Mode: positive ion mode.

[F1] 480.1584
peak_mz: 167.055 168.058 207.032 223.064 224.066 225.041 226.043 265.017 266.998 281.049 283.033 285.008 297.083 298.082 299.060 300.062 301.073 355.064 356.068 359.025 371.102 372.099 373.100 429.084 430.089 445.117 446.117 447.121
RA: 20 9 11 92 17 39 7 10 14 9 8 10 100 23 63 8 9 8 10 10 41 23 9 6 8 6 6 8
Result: Likely siloxane background ion. Retention time: 417 s.

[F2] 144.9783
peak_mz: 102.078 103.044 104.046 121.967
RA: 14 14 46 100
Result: Likely inorganic or metal-containing ion. A better scan would help confirm this. Retention time: 514 s.

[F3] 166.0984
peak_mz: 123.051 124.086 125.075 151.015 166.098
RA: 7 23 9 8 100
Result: Ion formula probably C8H12N3O+. A better scan would help confirm this. Retention time: 455 s.

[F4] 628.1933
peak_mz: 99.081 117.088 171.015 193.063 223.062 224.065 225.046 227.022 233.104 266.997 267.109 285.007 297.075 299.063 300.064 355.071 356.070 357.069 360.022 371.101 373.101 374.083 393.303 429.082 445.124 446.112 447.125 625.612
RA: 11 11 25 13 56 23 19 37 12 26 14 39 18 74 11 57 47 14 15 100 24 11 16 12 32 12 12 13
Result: Likely siloxane background ion. A better scan would help confirm this. Retention time: 480 s.

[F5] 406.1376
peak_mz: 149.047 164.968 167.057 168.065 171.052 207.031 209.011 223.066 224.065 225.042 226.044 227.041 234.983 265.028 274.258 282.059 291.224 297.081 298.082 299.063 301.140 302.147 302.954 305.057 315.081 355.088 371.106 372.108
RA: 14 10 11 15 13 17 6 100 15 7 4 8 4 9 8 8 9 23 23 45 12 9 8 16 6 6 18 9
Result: Ion formula probably C17H25N3NaO5S+. A better scan would help confirm this. Retention time: 379 s.
Peak assignments: 315.081 = C16H15N2O3S+ | 302.147 = C14H21N3NaO3+ | 301.140 = C16H22NaO4+ | 298.082 = C10H17N3NaO4S+ | 297.081 = C14H17O5S+ | 282.059 = C16H12NO2S+ | 226.044 = C6H9N3NaO5+ | 223.066 = C11H13NO2S+• | 171.052 = C8H8N2NaO+ | 168.065 = C8H10NO3+ | 167.057 = C9H8N2Na+ | 149.047 = C8H7NO2+•
Structure candidates for C17H25N3O5S [M+Na]+, most likely first: Veralipride, C=CCN1CCCC1CNC(=O)c1cc(S(N)(=O)=O)cc(OC)c1OC, p=0.16 | other, p=0.84

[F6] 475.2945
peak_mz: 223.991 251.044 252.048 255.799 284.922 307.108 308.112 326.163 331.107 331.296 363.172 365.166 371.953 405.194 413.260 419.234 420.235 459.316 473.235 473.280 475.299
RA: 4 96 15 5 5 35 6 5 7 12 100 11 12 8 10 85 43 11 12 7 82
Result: [M+H]+ of C28H43O4P; best candidate, uncertain: bis(2,4-ditert-butylphenyl) hydrogen phosphate, CC(C)(C)c1ccc(OP(=O)(O)Oc2ccc(C(C)(C)C)cc2C(C)(C)C)c(C(C)(C)C)c1. Class: Organic phosphoric acids and derivatives. A better scan would help confirm this. Retention time: 428 s.
Peak assignments: 475.299 = C28H44O4P+ (precursor) | 419.234 = C24H36O4P+ | 363.172 = C20H28O4P+ | 307.108 = C16H20O4P+
Structure candidates for C28H43O4P [M+H]+, most likely first: bis(2,4-ditert-butylphenyl) hydrogen phosphate, CC(C)(C)c1ccc(OP(=O)(O)Oc2ccc(C(C)(C)C)cc2C(C)(C)C)c(C(C)(C)C)c1, p=0.54 | other, p=0.46

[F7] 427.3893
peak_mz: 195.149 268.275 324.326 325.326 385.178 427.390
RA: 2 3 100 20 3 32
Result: [M+H]+ of C25H50N2O3; a weak lead is carboxymethyl-dimethyl-[3-(octadecanoylamino)propyl]azanium, CCCCCCCCCCCCCCCCCC(=O)NCCC[N+](C)(C)CC(=O)[O-] or something close to it. A better scan would help confirm this. Retention time: 384 s.
Peak assignments: 427.390 = C25H51N2O3+ (precursor) | 324.326 = C21H42NO+
Structure candidates for C25H50N2O3 [M+H]+, most likely first: carboxymethyl-dimethyl-[3-(octadecanoylamino)propyl]azanium, CCCCCCCCCCCCCCCCCC(=O)NCCC[N+](C)(C)CC(=O)[O-], p=0.55 | CC(C)CCCCCCCCCCCCCCC(=O)NCCC[N+](C)(C)CC(=O)[O-], p=0.04 | other, p=0.41

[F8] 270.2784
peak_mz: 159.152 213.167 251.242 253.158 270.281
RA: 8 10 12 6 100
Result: Ion formula probably C17H36NO+. Retention time: 433 s.

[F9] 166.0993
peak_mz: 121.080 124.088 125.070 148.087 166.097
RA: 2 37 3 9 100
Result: C8H12N3O+; most likely C8H11N3O as [M+H]+. No structure assigned. Retention time: 514 s.

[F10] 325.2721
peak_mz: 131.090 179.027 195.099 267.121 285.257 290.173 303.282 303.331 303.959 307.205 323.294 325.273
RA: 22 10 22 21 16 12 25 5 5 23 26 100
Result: Ion formula probably C20H37O3+. A better scan would help confirm this. Much of the strong signal is not assigned to this ion. Retention time: 439 s.

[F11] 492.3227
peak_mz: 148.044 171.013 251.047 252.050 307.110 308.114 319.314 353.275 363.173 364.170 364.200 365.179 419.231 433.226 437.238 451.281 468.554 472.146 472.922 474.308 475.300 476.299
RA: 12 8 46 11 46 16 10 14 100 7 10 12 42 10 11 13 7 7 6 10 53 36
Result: [M+NH4]+ of C28H43O4P; a weak lead is bis(2,4-ditert-butylphenyl) hydrogen phosphate, CC(C)(C)c1ccc(OP(=O)(O)Oc2ccc(C(C)(C)C)cc2C(C)(C)C)c(C(C)(C)C)c1 or something close to it. Class: Organic phosphoric acids and derivatives. Retention time: 429 s.
Peak assignments: 475.300 = C28H44O4P+ | 451.281 = C25H42NO4P+• | 419.231 = C24H36O4P+ | 364.170 = C19H27NO4P+ | 363.173 = C20H28O4P+ | 307.110 = C16H20O4P+ | 251.047 = C12H12O4P+
Structure candidates for C28H43O4P [M+NH4]+, most likely first: bis(2,4-ditert-butylphenyl) hydrogen phosphate, CC(C)(C)c1ccc(OP(=O)(O)Oc2ccc(C(C)(C)C)cc2C(C)(C)C)c(C(C)(C)C)c1, p=0.36 | bis(2,6-ditert-butylphenyl) hydrogen phosphate, CC(C)(C)c1cccc(C(C)(C)C)c1OP(=O)(O)Oc1c(C(C)(C)C)cccc1C(C)(C)C, p=0.04 | bis(3,5-ditert-butylphenyl) hydrogen phosphate, CC(C)(C)c1cc(OP(=O)(O)Oc2cc(C(C)(C)C)cc(C(C)(C)C)c2)cc(C(C)(C)C)c1, p=0.03 | other, p=0.57

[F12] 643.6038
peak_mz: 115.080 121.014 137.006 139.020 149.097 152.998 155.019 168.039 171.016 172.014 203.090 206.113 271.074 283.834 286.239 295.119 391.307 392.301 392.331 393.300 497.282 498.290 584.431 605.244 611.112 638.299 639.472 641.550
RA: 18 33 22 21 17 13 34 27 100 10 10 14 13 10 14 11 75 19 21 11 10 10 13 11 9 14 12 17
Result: Low-mass fragments fit 168.039 C6H6N3O3+, 149.097 C10H13O+. No confident formula. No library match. Retention time: 433 s.

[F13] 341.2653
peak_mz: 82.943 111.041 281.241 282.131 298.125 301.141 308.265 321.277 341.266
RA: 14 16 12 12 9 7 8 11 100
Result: Ion formula C18H38NaO4+; adduct and structure open. This ion alone may not settle the call. Retention time: 398 s.

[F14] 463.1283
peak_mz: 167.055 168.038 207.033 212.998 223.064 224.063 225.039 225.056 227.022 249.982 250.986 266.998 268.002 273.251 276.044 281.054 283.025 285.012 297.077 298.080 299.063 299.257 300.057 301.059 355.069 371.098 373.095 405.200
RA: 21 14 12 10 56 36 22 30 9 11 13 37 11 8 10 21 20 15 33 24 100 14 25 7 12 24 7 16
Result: No confident formula. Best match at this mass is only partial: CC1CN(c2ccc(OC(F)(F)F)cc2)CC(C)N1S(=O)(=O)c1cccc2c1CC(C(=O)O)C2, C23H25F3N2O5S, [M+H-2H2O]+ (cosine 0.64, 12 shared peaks). Retention time: 418 s.

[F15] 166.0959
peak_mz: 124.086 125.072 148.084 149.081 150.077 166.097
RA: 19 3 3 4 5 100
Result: Precursor loses H2O to 148.084, C2H2O to 124.086. No confident formula. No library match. Retention time: 482 s.

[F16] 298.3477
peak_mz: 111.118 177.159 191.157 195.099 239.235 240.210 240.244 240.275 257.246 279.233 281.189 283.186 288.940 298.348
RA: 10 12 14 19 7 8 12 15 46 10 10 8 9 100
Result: Ion formula probably C20H44N+. A better scan would help confirm this. Retention time: 359 s.

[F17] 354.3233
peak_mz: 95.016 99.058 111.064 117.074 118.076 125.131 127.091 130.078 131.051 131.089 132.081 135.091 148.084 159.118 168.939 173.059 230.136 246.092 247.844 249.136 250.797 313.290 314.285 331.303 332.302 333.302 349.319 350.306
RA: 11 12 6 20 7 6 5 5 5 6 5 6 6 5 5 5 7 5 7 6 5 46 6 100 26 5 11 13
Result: Low-mass fragments fit 132.081 C9H10N+, 125.131 C9H17+. No confident formula. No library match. Retention time: 363 s.

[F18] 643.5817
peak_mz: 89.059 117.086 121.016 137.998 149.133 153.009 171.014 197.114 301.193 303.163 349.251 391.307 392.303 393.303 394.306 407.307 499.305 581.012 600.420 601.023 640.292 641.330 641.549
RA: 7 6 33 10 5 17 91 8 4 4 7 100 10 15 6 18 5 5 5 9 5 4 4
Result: Low-mass fragments fit 149.133 C11H17+, 89.059 C4H9O2+. No confident formula. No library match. Retention time: 453 s.

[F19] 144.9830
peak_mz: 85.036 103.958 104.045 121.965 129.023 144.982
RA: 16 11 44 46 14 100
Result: Ion formula probably C5H2N2NaS+. Much of the strong signal is not assigned to this ion. Retention time: 499 s.

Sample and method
Acquired on: maXis
Study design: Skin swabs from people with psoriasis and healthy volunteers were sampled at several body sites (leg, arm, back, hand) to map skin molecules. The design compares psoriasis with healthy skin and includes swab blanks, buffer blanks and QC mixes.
Run type: blank
Dataset: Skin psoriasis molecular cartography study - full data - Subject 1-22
